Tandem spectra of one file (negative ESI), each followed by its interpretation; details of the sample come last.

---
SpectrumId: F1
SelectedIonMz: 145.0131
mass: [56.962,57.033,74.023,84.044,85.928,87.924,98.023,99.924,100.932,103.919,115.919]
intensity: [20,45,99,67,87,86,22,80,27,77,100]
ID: Reads as inorganic or metal-containing ion. Estimated probability 0.80. The spectrum may be mixed. Retention time: 2.3 min. CE 60.

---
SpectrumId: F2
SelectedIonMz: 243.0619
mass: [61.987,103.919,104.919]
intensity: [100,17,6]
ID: Reads as inorganic or metal-containing ion. Estimated probability 0.80. Retention time: 2.7 min. CE 60.

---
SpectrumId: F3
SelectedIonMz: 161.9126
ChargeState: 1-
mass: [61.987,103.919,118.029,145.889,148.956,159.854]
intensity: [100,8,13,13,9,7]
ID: Reads as inorganic or metal-containing ion. Estimated probability 0.80. Retention time: 2.6 min. CE 60.

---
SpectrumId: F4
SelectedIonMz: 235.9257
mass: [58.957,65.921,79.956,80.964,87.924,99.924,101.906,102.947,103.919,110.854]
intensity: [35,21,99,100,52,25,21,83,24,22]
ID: Reads as inorganic or metal-containing ion. Estimated probability 0.80. Retention time: 2.6 min. CE 60.

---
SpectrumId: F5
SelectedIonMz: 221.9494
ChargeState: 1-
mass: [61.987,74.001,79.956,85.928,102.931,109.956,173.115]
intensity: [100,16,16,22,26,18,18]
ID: Reads as inorganic or metal-containing ion. Estimated probability 0.65. Retention time: 2.6 min. CE 60.

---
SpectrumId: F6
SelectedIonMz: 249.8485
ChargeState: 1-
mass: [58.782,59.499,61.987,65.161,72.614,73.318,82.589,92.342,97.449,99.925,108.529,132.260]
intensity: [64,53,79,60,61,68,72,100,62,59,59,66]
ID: Reads as inorganic or metal-containing ion. This scan alone may not settle the call. Estimated probability 0.78. Retention time: 2.4 min. CE 60.

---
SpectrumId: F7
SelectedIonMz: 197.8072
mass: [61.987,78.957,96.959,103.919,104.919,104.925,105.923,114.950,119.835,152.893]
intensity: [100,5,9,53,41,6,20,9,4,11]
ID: Reads as inorganic or metal-containing ion. Estimated probability 0.80. Retention time: 2.4 min. CE 60.

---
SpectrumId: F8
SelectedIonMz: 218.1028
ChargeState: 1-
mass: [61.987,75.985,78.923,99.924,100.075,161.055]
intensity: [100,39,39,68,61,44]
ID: Ion formula probably C9H16NO5-. This scan alone may not settle the call. Some main peaks are unassigned, so the spectrum may be mixed. Retention time: 2.5 min. CE 60.

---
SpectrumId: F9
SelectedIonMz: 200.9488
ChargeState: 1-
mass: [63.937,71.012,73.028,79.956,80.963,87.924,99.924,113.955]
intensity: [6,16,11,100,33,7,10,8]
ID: Reads as inorganic or metal-containing ion. Estimated probability 0.65. Retention time: 2.5 min. CE 60.

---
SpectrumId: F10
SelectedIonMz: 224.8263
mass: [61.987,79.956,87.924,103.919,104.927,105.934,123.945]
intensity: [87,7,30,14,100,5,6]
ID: Reads as inorganic or metal-containing ion. Estimated probability 0.80. Retention time: 2.6 min. CE 60.

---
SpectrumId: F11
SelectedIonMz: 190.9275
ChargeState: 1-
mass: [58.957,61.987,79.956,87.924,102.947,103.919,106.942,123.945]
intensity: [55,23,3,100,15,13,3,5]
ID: Reads as inorganic or metal-containing ion. Estimated probability 0.80. Retention time: 2.7 min. CE 60.

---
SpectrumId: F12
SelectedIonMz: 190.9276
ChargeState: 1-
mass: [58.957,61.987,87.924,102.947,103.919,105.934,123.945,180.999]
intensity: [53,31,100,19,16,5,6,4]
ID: Reads as inorganic or metal-containing ion. Estimated probability 0.80. Retention time: 2.3 min. CE 60.

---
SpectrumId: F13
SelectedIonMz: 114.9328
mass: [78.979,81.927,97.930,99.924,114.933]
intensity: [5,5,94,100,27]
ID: Reads as inorganic or metal-containing ion. Estimated probability 0.65. Retention time: 2.4 min. CE 60.

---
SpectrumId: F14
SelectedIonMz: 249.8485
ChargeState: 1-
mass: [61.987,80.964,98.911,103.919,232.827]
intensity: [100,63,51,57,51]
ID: Reads as inorganic or metal-containing ion. Estimated probability 0.65. Retention time: 2.7 min. CE 60.

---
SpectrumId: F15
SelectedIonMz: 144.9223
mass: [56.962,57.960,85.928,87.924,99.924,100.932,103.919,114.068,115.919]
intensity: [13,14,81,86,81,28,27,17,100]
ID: Reads as inorganic or metal-containing ion. Estimated probability 0.80. The spectrum may be mixed. Retention time: 2.7 min. CE 60.

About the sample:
Organism or sample type: Rattus norvegicus
Acquired on: Thermo Q Exactive Orbitrap
Dose: 0.315 g/kg body weight
Material: feces
Health: CCl4-induced liver fibrosis
Time: 2 weeks
Treatment: Rhododendron molle extract
Project: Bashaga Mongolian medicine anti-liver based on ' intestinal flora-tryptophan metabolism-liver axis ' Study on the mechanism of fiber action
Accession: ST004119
